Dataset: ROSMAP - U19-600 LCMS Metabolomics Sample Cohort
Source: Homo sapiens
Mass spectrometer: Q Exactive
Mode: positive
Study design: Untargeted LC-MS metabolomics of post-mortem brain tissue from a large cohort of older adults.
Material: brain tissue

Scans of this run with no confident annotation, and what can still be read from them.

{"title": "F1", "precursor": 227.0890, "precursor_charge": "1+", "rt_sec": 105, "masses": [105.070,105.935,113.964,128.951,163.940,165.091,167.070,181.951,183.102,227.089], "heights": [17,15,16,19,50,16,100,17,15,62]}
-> Composition C9H16NaO5+; not identified further. This ion alone may not settle the call.

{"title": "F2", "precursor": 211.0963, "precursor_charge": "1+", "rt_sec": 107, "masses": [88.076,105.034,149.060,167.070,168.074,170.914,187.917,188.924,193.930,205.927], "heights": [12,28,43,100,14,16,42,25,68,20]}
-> Best ion formula, uncertain: C11H15O4+. Some main peaks are unassigned, so the spectrum may be mixed.

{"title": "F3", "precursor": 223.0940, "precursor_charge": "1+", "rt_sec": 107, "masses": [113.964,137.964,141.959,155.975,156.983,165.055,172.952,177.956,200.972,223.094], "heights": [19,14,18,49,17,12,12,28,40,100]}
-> Composition C10H16NaO4+; not identified further. This ion alone may not settle the call. Some main peaks are unassigned, so the spectrum may be mixed.

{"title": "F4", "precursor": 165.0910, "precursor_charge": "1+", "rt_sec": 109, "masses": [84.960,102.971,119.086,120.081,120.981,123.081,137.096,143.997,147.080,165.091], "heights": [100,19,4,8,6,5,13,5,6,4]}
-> Composition C10H13O2+; not identified further. Some main peaks are unassigned, so the spectrum may be mixed.

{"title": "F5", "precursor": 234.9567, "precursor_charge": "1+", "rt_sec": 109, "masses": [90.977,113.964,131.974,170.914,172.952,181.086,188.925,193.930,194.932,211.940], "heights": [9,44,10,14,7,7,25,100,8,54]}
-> Reads as inorganic or metal-containing ion.

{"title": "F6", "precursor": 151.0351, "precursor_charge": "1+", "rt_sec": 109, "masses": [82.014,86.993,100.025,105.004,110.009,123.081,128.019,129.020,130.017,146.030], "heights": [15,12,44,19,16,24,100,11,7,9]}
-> Likely magnesium adduct ion: MgC5H7N2O2+.

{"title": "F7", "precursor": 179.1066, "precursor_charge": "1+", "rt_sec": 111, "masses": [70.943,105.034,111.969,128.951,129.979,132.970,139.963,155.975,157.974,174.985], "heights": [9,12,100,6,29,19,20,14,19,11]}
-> Best ion formula, uncertain: C11H15O2+. Some main peaks are unassigned, so the spectrum may be mixed.

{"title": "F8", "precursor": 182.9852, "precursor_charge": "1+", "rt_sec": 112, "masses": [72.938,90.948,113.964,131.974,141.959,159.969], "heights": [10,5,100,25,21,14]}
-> Reads as inorganic or metal-containing ion.

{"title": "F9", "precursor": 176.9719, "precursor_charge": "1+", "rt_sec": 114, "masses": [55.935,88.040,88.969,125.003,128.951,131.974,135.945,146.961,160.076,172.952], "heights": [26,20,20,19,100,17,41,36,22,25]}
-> Reads as inorganic or metal-containing ion.

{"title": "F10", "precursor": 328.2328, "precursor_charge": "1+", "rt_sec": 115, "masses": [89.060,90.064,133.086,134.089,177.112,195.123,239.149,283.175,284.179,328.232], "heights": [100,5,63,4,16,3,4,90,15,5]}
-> Tentatively CCOCCOCCOCCOCCOCCOCCO (C14H30O7, [M+NH4]+).
Peak formulas, by exact mass: m/z 89.060 C4H9O2+; m/z 133.086 C6H13O3+; m/z 177.112 C8H17O4+; m/z 239.149 C10H23O6+; m/z 283.175 C12H27O7+; m/z 328.232 C14H34NO7+ precursor
Ranked candidates for C14H30O7 [M+NH4]+: CCOCCOCCOCCOCCOCCOCCO 62%; none of these 38%

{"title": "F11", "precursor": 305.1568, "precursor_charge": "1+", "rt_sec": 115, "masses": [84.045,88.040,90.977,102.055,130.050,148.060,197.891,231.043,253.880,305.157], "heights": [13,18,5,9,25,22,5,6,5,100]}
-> Low-mass fragments fit 130.050 C5H8NO3+, 102.055 C4H8NO2+, 88.040 C3H6NO2+, 84.045 C4H6NO+. Possible markers: 84.045 (glutamate or glutamine fragment).

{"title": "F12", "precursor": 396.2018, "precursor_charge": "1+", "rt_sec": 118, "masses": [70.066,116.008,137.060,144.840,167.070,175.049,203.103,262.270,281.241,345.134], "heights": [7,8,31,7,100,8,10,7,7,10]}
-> Best ion formula, uncertain: C20H30NO7+. A better scan would help confirm this.
Peak formulas, by exact mass: m/z 70.066 C4H8N+; m/z 137.060 C8H9O2+; m/z 167.070 C9H11O3+

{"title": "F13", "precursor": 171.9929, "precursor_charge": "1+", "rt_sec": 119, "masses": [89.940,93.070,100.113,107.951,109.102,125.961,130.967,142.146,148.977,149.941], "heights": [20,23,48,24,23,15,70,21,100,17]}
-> Reads as inorganic or metal-containing ion.

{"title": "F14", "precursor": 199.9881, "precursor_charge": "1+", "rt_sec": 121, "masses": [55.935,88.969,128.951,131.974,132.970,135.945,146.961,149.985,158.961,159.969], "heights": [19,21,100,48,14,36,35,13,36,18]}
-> Reads as inorganic or metal-containing ion.

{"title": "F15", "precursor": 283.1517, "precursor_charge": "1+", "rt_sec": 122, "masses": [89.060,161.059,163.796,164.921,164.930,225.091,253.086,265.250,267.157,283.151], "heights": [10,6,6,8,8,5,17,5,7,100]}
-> Low-mass fragments fit 89.060 C4H9O2+. Possible markers: 89.060 (polyethylene glycol unit).

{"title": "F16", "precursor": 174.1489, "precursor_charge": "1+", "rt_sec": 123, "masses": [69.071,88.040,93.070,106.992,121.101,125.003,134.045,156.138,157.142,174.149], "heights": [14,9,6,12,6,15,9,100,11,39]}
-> Ion C9H20NO2+, likely [M+H]+ of C9H19NO2; structure open.
Peak formulas, by exact mass: m/z 69.071 C5H9+; m/z 88.040 C3H6NO2+; m/z 93.070 C7H9+; m/z 121.101 C9H13+; m/z 156.138 C9H18NO+; m/z 174.149 C9H20NO2+ precursor
Ranked candidates for C9H19NO2 [M+H]+: 9-aminononanoic acid, NCCCCCCCCC(=O)O 23%; none of these 77%

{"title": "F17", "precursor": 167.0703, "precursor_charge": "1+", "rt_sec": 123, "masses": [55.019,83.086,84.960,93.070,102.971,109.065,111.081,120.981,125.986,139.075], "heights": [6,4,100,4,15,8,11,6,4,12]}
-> Composition C9H11O3+; not identified further. Some main peaks are unassigned, so the spectrum may be mixed.

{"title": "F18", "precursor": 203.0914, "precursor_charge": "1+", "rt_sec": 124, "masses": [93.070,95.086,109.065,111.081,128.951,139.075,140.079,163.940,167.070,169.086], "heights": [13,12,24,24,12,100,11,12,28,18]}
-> Ion C9H15O5+, likely [M+H]+ of C9H14O5; structure open.
Peak formulas, by exact mass: m/z 93.070 C7H9+; m/z 95.086 C7H11+; m/z 109.065 C7H9O+; m/z 111.081 C7H11O+; m/z 139.075 C8H11O2+; m/z 167.070 C9H11O3+

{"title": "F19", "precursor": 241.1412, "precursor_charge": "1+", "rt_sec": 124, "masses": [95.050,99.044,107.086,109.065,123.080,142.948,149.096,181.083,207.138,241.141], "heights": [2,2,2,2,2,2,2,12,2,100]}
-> Best ion formula, uncertain: C11H22NaO4+.
Peak formulas, by exact mass: m/z 95.050 C6H7O+; m/z 99.044 C5H7O2+; m/z 107.086 C8H11+; m/z 109.065 C7H9O+; m/z 123.080 C8H11O+; m/z 149.096 C10H13O+; m/z 181.083 C8H14NaO3+; m/z 241.141 C11H22NaO4+ precursor

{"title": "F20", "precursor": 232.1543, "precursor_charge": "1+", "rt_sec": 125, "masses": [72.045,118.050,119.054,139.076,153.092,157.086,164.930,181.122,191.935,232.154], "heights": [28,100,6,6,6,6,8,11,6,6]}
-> Best ion formula, uncertain: C11H22NO4+.
Peak formulas, by exact mass: m/z 72.045 C3H6NO+; m/z 118.050 C4H8NO3+; m/z 139.076 C8H11O2+; m/z 153.092 C9H13O2+; m/z 157.086 C8H13O3+; m/z 232.154 C11H22NO4+ precursor

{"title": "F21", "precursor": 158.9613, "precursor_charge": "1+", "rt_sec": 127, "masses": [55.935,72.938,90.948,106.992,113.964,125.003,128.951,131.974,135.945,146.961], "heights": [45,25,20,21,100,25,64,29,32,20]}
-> Reads as inorganic or metal-containing ion.

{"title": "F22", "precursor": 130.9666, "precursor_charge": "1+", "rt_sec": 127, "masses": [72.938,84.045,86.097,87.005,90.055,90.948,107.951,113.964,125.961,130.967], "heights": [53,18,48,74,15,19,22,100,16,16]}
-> Likely iron adduct ion: FeC2H5NO2+.

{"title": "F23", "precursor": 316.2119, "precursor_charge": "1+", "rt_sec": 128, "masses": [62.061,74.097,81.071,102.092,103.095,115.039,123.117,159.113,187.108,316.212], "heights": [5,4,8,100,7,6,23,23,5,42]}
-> Best ion formula, uncertain: C16H30NO5+. A better scan would help confirm this.
Peak formulas, by exact mass: m/z 62.061 C2H8NO+; m/z 74.097 C4H12N+; m/z 81.071 C6H9+; m/z 102.092 C5H12NO+; m/z 115.039 C5H7O3+; m/z 123.117 C9H15+; m/z 316.212 C16H30NO5+ precursor

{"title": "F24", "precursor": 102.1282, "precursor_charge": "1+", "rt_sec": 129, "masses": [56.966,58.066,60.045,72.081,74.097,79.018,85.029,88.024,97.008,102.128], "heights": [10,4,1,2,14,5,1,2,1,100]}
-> Tentatively Triethylamine, CCN(CC)CC (C6H15N, [M+H]+).

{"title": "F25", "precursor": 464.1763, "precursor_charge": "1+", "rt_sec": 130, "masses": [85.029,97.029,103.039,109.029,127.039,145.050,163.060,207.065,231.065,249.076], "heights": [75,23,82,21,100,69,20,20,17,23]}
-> [M+NH4]+ of C19H26O12; a weak lead is COc1cc(OC2OC(COC(=O)CC(C)(O)CC(=O)O)C(O)C(O)C2O)ccc1O or something close to it.
Peak formulas, by exact mass: m/z 85.029 C4H5O2+; m/z 97.029 C5H5O2+; m/z 103.039 C4H7O3+; m/z 109.029 C6H5O2+; m/z 127.039 C6H7O3+; m/z 145.050 C6H9O4+; m/z 163.060 C6H11O5+; m/z 207.065 C11H11O4+; m/z 231.065 C13H11O4+; m/z 249.076 C13H13O5+
Ranked candidates for C19H26O12 [M+NH4]+: COc1cc(OC2OC(COC(=O)CC(C)(O)CC(=O)O)C(O)C(O)C2O)ccc1O 28%; none of these 72%

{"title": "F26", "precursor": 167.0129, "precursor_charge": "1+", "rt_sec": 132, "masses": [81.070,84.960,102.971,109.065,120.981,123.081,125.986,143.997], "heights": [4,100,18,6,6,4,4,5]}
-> Reads as inorganic or metal-containing ion.

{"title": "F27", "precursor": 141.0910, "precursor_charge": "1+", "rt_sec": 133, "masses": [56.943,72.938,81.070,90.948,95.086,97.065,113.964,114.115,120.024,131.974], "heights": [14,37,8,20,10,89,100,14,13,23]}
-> Composition C8H13O2+; not identified further. Some main peaks are unassigned, so the spectrum may be mixed.

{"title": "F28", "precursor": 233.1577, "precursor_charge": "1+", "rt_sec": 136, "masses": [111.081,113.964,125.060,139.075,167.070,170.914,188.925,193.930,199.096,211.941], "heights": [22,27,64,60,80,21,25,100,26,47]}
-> Composition C11H22NO4+; not identified further. What was isolated is the M+1 isotope of that ion.

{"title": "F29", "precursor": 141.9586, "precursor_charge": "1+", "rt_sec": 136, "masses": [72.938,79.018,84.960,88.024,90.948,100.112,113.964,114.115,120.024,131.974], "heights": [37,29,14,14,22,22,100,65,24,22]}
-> Likely iron adduct ion: FeC3H4NO2+.

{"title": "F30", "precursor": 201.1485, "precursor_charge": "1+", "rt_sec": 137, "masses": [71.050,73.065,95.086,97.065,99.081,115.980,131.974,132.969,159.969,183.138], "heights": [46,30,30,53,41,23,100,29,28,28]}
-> Ion C11H21O3+, likely [M+H]+ of C11H20O3; structure open.
Peak formulas, by exact mass: m/z 71.050 C4H7O+; m/z 73.065 C4H9O+; m/z 95.086 C7H11+; m/z 97.065 C6H9O+; m/z 99.081 C6H11O+; m/z 183.138 C11H19O2+
